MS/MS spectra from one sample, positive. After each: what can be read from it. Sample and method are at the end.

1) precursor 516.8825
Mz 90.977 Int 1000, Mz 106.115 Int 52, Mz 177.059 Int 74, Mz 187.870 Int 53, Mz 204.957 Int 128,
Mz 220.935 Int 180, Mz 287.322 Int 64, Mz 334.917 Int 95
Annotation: Reads as inorganic or metal-containing ion. Observed at 34 s.

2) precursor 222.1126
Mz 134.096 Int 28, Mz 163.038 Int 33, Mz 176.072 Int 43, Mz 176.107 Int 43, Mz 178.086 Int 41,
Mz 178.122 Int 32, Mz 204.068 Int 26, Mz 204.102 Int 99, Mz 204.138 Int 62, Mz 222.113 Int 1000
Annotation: C12H16NO3+; most likely C12H15NO3 as [M+H]+. No structure assigned. Observed at 54 s.
Peak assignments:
- 134.096 = C9H12N+ loss of C3H4O3
- 176.072 = C10H10NO2+ loss of C2H6O
- 176.107 = C11H14NO+ loss of CH2O2
- 178.086 = C10H12NO2+ loss of C2H4O
- 204.102 = C12H14NO2+ loss of H2O
- 222.113 = C12H16NO3+ (precursor)

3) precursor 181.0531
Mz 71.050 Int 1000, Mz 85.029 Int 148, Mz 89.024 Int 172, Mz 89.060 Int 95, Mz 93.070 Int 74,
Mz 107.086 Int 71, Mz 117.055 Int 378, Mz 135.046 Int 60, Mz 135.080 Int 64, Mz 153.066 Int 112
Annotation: Ion formula probably C6H13O4S+. This spectrum alone may not be enough to confirm it. Observed at 56 s.
Peak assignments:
- 71.050 = C4H7O+
- 85.029 = C4H5O2+ loss of C2H8O2S
- 89.024 = C3H5O3+ loss of C3H8OS
- 89.060 = C4H9O2+ loss of C2H4O2S
- 117.055 = C5H9O3+ loss of CH4OS

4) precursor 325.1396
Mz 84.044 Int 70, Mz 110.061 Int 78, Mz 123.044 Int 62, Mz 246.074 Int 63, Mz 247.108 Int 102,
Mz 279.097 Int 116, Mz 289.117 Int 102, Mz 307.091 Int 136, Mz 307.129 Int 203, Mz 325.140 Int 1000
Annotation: Ion formula probably C15H21N2O6+. Another ion of the same compound would help confirm this. Observed at 57 s.
Peak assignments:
- 84.044 = C4H6NO+
- 110.061 = C6H8NO+
- 123.044 = C7H7O2+
- 247.108 = C13H15N2O3+ loss of C2H6O3
- 307.129 = C15H19N2O5+ loss of H2O
- 325.140 = C15H21N2O6+ (precursor)

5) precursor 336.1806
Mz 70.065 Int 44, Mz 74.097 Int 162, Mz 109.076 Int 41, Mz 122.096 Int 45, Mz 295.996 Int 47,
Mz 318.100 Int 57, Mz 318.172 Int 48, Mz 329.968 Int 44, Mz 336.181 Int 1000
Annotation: Ion formula probably C18H26NO5+. Observed at 66 s.

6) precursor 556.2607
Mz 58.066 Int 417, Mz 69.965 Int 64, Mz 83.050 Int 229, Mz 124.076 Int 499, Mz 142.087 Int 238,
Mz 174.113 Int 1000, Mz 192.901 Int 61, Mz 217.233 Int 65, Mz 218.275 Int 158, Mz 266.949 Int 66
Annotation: Fragments with one fitting formula: 174.113 C8H16NO3+, 142.087 C7H12NO2+, 124.076 C7H10NO+, 83.050 C5H7O+. Observed at 78 s.

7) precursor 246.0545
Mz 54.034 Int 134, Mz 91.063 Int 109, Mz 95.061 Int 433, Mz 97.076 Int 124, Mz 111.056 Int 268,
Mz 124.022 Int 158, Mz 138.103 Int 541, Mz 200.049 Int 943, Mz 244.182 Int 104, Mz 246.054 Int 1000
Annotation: Mass differences fit CH2O2 to 200.049. Fragments with one fitting formula: 138.103 C7H12N3+, 111.056 C5H7N2O+, 97.076 C5H9N2+, 95.061 C5H7N2+, 54.034 C3H4N+. Observed at 80 s.

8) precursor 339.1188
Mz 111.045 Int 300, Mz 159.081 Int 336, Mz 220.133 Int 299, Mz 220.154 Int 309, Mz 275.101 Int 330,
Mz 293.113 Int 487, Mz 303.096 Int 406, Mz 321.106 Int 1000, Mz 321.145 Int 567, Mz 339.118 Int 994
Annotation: Ion formula probably C15H19N2O7+. A better scan would help confirm this. Observed at 81 s.

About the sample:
Source given for the study: environmental samples
Instrument: Q Exactive HF
Preparation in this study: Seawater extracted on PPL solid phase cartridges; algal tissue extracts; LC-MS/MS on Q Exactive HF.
Run details: extract: PPL solid phase extraction; water position: Benthos; material: seawater dissolved organic matter; setting: kelp forest site 2
Title: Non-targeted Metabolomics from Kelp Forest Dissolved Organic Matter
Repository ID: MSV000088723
